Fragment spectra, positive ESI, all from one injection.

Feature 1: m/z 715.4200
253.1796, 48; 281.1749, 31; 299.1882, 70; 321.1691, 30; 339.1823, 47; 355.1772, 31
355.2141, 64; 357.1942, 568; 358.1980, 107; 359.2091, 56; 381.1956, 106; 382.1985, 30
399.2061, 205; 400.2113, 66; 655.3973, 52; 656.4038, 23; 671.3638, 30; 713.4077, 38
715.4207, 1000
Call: No formula scored well. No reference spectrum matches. Retention time: 346 s.

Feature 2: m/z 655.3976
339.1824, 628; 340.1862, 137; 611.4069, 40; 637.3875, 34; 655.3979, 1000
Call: Ion C40H56NaO6+, likely [M+Na]+ of C40H56O6; structure open. Retention time: 351 s.

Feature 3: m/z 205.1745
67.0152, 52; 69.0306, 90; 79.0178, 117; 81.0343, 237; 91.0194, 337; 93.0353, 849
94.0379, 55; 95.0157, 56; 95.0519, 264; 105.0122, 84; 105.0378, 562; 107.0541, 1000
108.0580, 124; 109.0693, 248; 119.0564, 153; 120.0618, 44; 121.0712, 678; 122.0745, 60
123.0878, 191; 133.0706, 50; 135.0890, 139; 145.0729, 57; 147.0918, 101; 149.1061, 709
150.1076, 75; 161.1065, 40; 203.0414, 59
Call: No formula scored well. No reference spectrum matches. Retention time: 356 s.

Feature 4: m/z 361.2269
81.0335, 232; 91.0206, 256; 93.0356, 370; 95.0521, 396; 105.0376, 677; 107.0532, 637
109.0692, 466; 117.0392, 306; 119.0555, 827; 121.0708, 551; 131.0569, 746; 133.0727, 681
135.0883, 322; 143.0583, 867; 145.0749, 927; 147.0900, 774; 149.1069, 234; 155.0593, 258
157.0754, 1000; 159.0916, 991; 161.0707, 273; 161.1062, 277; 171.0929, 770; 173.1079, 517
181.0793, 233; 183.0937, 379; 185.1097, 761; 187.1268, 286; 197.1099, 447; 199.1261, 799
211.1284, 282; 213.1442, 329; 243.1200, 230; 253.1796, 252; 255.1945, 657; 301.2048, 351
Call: Mass differences fit C2H4O2 to 301.2048. Fragments with one fitting formula: 173.1079 C11H13N2+, 159.0916 C10H11N2+, 157.0754 C10H9N2+, 149.1069 C9H13N2+, 81.0335 C5H5O+. Possible markers: 159.0916 (tryptophan immonium). No formula scored well. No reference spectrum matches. Retention time: 361 s.

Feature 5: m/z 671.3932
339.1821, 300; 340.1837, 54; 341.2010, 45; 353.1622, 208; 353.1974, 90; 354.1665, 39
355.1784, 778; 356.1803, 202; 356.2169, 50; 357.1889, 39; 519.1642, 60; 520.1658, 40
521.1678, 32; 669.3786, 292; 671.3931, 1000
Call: Ranked ion formulas (unconfirmed): C34H59N2O9S+ (84% of fragment height). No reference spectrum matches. Retention time: 364 s.

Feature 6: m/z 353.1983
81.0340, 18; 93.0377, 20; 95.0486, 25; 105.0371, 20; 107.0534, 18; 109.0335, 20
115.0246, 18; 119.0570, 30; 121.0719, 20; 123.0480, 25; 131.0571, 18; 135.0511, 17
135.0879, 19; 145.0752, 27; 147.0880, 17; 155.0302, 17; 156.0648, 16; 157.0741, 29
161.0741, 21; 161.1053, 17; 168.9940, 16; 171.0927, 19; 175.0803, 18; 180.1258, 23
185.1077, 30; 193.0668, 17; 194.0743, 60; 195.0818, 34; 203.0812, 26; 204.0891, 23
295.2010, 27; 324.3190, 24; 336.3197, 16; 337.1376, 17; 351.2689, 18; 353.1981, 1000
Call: Fragments with one fitting formula: 81.0340 C5H5O+. No formula scored well. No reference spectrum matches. Retention time: 376 s.

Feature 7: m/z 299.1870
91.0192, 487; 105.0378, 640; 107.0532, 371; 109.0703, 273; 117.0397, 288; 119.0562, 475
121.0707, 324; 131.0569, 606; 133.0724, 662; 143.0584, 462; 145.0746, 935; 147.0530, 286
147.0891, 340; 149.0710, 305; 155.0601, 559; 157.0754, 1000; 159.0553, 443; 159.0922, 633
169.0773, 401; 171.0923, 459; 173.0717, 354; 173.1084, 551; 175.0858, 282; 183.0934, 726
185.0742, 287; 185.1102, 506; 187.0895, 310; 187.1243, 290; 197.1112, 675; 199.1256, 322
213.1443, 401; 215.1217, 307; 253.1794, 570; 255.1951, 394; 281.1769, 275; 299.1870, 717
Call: Mass differences fit H2O to 281.1769. Fragments with one fitting formula: 171.0923 C11H11N2+, 159.0922 C10H11N2+, 157.0754 C10H9N2+. Possible markers: 159.0922 (tryptophan immonium). No formula scored well. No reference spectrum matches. Retention time: 384 s.

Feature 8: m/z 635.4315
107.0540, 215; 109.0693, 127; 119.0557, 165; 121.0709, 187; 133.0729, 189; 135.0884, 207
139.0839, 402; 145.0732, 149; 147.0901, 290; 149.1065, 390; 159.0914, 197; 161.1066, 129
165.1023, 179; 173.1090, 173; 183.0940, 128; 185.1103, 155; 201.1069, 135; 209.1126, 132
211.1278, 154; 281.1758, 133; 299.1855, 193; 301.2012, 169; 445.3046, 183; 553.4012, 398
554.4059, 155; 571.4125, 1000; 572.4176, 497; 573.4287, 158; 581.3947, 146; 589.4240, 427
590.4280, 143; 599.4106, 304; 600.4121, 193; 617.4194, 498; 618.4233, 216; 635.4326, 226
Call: Mass differences fit H2O to 617.4194, 2 H2O to 599.4106, CH2O2 to 589.4240. Fragments with one fitting formula: 165.1023 C9H13N2O+, 159.0914 C10H11N2+. Possible markers: 159.0914 (tryptophan immonium). No formula scored well. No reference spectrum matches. Retention time: 396 s.

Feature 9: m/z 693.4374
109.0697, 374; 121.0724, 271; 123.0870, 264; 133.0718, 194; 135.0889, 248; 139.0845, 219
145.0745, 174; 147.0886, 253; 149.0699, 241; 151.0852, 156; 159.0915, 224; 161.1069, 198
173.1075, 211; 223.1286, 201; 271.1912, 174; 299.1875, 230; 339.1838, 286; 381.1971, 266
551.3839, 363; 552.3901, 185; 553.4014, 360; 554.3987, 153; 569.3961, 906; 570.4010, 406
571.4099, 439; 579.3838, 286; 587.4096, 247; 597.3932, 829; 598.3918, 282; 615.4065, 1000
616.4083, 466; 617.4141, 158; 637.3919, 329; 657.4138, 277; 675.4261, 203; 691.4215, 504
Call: Best ion formula, uncertain: C42H61O8+. Retention time: 408 s.

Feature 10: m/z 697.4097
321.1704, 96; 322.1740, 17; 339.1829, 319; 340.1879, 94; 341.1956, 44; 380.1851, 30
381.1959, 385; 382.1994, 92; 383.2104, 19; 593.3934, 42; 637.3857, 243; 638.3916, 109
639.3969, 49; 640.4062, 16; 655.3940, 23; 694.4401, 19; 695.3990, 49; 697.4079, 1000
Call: Mass differences fit C2H4O2 to 637.3857. Ranked ion formulas (unconfirmed): C39H57N2O9+ (84% of fragment height). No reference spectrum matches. Retention time: 414 s.

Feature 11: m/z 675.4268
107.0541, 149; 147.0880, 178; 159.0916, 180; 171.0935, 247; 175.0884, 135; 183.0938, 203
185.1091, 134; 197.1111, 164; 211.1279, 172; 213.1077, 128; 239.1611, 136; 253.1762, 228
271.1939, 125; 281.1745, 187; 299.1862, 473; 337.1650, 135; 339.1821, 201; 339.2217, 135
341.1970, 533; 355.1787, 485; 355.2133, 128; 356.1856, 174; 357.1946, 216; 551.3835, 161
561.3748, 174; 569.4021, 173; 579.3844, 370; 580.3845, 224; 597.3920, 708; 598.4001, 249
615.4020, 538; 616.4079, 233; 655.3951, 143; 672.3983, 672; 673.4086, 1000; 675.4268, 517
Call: Best ion formula, uncertain: C42H59O7+. A better scan would help confirm this. Retention time: 414 s.

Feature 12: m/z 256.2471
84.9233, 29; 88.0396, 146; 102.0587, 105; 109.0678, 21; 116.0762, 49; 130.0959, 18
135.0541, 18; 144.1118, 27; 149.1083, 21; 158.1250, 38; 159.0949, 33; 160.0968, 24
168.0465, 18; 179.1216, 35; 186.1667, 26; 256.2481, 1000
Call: No formula scored well. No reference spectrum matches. Retention time: 416 s.

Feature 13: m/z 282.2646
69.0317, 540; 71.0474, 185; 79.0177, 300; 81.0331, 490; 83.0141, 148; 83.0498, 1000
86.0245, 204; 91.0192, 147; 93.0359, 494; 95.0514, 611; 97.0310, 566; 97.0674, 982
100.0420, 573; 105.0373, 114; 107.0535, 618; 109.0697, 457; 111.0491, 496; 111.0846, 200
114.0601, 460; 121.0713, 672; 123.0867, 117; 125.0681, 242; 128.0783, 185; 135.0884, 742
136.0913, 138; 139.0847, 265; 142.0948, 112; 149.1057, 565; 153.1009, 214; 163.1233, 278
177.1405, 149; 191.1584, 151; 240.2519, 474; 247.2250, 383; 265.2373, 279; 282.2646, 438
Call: Mass differences fit NH3 to 265.2373. Fragments with one fitting formula: 81.0331 C5H5O+, 79.0177 C5H3O+. No formula scored well. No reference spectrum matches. Retention time: 428 s.

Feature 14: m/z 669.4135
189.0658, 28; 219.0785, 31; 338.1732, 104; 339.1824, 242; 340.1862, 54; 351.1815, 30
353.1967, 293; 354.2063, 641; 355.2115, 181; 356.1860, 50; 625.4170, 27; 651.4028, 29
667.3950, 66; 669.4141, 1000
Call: No formula scored well. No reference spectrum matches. Retention time: 451 s.

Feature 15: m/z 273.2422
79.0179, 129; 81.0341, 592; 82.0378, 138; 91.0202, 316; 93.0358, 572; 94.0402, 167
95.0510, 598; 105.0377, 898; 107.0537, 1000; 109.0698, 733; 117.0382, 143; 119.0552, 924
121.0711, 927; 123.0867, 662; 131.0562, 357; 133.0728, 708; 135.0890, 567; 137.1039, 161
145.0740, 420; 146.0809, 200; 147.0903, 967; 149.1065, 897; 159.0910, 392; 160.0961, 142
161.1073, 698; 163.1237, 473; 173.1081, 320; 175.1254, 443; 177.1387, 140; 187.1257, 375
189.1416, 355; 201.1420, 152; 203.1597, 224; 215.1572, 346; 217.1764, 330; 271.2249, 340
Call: No formula scored well. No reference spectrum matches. Retention time: 451 s.

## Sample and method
Source: Sarcophyton glaucum
MS platform: maXis
Preparation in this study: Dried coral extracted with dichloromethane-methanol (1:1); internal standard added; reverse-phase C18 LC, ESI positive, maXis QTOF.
Run details: material: soft coral tissue, dried; genotype: clade F; method: C18 reverse phase, ESI positive, maXis; extract: dichloromethane-methanol (1:1); latitude and longitude as deposited: 6.98 N, 134.22 E
Project: Sarcophyton coral samples from Palau
